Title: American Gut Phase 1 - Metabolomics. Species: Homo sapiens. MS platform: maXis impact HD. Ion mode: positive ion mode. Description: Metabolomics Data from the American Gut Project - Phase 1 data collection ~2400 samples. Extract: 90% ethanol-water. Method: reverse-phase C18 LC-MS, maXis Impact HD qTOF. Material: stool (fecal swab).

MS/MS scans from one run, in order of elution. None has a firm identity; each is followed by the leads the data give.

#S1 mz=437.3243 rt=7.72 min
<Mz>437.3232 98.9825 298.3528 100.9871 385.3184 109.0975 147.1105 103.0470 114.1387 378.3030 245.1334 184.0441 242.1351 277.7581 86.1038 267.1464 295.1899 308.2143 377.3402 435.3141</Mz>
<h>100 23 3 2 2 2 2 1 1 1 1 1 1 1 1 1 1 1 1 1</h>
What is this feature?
Ion formula probably C24H46NaO5+. This ion alone may not settle the call.

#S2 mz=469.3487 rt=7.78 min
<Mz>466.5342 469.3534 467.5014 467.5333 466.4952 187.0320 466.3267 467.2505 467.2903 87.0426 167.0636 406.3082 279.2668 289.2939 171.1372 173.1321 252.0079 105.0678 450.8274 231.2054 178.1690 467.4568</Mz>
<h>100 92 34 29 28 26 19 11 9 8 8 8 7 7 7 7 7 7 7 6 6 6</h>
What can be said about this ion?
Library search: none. No confident formula. Low-mass fragments fit 173.1321 C13H17+.

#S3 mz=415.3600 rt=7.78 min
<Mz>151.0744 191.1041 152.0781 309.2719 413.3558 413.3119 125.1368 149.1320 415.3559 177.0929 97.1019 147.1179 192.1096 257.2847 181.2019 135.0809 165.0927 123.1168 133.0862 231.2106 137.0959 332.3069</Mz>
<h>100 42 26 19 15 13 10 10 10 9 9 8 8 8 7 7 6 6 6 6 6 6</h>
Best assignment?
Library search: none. No confident formula. Low-mass fragments fit 149.1320 C11H17+, 135.0809 C9H11O+, 133.0862 C6H13O3+, 123.1168 C9H15+, 97.1019 C7H13+.

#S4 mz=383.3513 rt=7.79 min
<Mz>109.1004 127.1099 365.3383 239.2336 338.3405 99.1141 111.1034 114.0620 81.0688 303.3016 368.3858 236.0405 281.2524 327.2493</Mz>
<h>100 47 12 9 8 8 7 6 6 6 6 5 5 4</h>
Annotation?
The ion is C24H47O3+. A better scan would help confirm this. (p = 0.95).
Fragment ions: 81.0688 C6H9+; 109.1004 C8H13+

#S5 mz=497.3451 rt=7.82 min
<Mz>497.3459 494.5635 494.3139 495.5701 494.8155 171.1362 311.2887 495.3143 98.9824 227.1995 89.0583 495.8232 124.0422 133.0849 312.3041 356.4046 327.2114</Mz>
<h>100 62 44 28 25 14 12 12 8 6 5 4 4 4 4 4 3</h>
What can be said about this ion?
Ion formula probably C28H49O7+. A better scan would help confirm this. Some main peaks are unassigned, so the spectrum may be mixed.

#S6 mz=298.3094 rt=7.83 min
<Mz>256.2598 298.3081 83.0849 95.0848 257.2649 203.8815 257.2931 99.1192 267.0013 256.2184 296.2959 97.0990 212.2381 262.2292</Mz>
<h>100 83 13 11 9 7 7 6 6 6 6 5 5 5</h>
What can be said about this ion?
The ion is C19H40NO+. A better scan would help confirm this.

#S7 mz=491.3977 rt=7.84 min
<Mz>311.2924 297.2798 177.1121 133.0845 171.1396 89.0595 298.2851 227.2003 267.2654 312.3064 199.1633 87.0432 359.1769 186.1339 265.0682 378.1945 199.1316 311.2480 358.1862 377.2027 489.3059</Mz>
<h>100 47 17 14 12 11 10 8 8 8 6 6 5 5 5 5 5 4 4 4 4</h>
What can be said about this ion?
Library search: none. No confident formula. Low-mass fragments fit 89.0595 C4H9O2+, 87.0432 C4H7O2+.

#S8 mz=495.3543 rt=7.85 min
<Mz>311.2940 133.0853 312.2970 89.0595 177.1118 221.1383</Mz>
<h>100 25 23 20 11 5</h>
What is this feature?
Ion formula probably C24H52N2O6P+. A better scan would help confirm this. (p = 0.79).
Fragment ions: 311.2940 C20H39O2+

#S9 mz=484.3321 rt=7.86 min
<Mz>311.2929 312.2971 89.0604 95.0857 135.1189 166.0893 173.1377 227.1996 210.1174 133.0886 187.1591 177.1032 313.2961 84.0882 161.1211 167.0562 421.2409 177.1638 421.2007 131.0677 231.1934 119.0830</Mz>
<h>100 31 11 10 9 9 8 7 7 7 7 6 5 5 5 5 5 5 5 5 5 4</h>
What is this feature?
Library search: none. No confident formula. Low-mass fragments fit 95.0857 C7H11+, 89.0604 C4H9O2+.

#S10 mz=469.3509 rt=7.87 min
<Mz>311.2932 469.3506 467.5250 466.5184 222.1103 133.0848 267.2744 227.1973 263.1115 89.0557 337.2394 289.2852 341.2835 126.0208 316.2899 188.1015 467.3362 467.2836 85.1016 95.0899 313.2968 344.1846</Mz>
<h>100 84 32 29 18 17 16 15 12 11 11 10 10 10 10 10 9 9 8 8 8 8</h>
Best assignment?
Ion formula probably C27H49O6+. A better scan would help confirm this. (p = 0.66).
Fragment ions: 85.1016 C6H13+; 311.2932 C20H39O2+; 341.2835 C24H37O+; 469.3506 C27H49O6+ precursor

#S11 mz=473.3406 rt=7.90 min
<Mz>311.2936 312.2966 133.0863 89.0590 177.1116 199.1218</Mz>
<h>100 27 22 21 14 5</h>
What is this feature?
Tentatively Phylloquinone, CC(=CCC1=C(C)C(=O)c2ccccc2C1=O)CCCC(C)CCCC(C)CCCC(C)C or a related isomer (C31H46O2, [M+Na]+). A better scan would help confirm this. (p = 0.52).
Candidates for C31H46O2 [M+Na]+, with the chance of each: Phylloquinone, CC(=CCC1=C(C)C(=O)c2ccccc2C1=O)CCCC(C)CCCC(C)CCCC(C)C 0.52; not listed 0.48
Fragment ions: 311.2936 C20H39O2+

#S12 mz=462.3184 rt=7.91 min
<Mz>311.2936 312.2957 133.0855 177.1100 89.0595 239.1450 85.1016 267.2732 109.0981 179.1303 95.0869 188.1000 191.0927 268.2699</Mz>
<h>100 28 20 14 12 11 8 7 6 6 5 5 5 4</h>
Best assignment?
Ion formula probably C27H44NO5+. A better scan would help confirm this. (p = 0.81).
Candidates for C27H40O5 [M+NH4]+, with the chance of each: Nummularogenin, CC1CCC2(OC1)OC1CC3C4CCC5CC(O)C(=O)CC5(C)C4CC(=O)C3(C)C1C2C 0.07; CC1CCC2(OC1)OC1CC3C4CCC5CC(O)CCC5(C)C4C(=O)C(=O)C3(C)C1C2C 0.06; Kammogenin, CC1CCC2(OC1)OC1CC3C4CC=C5CC(O)C(O)CC5(C)C4CC(=O)C3(C)C1C2C 0.05; CC1COC2(OC3CC4C5CCC6CC(O)CCC6(C)C5CC(=O)C4(C)C3C2C)C(=O)C1 0.03; not listed 0.79
Fragment ions: 85.1016 C6H13+; 311.2936 C20H39O2+

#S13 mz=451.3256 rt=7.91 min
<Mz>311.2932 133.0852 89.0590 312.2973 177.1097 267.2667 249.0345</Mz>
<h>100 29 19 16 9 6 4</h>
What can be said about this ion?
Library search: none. Ranked ion formulas (unconfirmed): C23H47O8+, score 0.42. Low-mass fragments fit 89.0590 C4H9O2+. Often a marker: 89.0590 (polyethylene glycol unit); isomers are possible.

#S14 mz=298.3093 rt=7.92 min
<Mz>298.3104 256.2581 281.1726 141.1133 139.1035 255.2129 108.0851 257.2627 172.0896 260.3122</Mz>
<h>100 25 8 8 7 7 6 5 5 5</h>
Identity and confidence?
The ion is C19H40NO+. A better scan would help confirm this.

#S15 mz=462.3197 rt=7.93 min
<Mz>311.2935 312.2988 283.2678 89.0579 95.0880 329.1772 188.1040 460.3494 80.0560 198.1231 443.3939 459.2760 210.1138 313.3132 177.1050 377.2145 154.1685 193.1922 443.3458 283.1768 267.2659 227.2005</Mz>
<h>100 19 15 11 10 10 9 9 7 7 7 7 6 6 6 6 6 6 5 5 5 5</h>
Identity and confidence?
Ion formula probably C27H44NO5+. A better scan would help confirm this. (p = 0.80).
Candidates for C27H40O5 [M+NH4]+, with the chance of each: CC1CCC2(OC1)OC1CC3C4CCC5CC(O)CCC5(C)C4C(=O)C(=O)C3(C)C1C2C 0.13; CC1COC2(OC3CC4C5CCC6CC(O)CCC6(C)C5CC(=O)C4(C)C3C2C)C(=O)C1 0.08; Nummularogenin, CC1CCC2(OC1)OC1CC3C4CCC5CC(O)C(=O)CC5(C)C4CC(=O)C3(C)C1C2C 0.08; CC1COC2(OC3CC4C5CC(=O)C6CC(O)CCC6(C)C5CCC4(C)C3C2C)C(=O)C1 0.07; not listed 0.64
Fragment ions: 227.2005 C14H27O2+; 311.2935 C20H39O2+

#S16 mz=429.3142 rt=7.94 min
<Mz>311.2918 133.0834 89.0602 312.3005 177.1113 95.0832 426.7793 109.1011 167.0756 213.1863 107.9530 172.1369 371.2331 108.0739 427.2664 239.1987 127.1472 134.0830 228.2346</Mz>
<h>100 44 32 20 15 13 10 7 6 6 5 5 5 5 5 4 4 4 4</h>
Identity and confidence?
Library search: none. No confident formula. Low-mass fragments fit 109.1011 C8H13+, 89.0602 C4H9O2+. Often a marker: 89.0602 (polyethylene glycol unit); isomers are possible.

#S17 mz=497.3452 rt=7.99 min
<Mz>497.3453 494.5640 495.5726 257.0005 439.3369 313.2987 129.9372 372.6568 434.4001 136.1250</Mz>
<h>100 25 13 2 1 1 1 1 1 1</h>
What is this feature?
Ion formula probably C28H49O7+. A better scan would help confirm this.

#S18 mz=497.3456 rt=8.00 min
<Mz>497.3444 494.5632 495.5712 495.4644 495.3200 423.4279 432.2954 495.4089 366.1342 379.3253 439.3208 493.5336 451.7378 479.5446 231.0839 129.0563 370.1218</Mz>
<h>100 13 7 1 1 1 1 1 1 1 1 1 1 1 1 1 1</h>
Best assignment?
Ion formula probably C28H49O7+. A better scan would help confirm this.

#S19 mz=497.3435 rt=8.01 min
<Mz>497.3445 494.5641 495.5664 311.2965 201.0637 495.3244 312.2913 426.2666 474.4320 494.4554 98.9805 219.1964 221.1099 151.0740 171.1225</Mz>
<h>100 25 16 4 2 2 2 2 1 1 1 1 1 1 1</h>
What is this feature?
Ion formula probably C28H49O7+. A better scan would help confirm this.

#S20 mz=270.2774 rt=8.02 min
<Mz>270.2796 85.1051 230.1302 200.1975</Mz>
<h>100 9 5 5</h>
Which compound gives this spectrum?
The ion is C17H36NO+. A better scan would help confirm this.

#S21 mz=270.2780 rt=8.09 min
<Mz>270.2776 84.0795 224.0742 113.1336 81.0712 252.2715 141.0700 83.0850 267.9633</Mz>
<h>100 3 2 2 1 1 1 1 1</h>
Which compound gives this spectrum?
The ion is C17H36NO+. A better scan would help confirm this.

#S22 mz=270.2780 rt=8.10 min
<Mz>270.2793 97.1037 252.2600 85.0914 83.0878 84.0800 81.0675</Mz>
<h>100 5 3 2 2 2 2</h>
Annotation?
The ion is C17H36NO+. A better scan would help confirm this.
